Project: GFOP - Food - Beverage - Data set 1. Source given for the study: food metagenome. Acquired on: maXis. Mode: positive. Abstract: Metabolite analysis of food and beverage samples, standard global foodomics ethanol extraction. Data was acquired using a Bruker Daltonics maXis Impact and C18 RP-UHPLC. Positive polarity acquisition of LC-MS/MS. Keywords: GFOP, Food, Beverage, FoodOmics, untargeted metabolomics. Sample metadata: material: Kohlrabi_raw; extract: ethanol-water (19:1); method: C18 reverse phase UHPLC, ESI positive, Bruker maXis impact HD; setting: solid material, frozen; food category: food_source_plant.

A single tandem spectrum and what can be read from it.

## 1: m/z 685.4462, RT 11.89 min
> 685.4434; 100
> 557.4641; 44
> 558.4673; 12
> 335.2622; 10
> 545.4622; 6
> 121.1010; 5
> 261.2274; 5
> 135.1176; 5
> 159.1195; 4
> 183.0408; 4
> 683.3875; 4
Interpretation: Small ions: 135.1176 C10H15+, 121.1010 C9H13+.
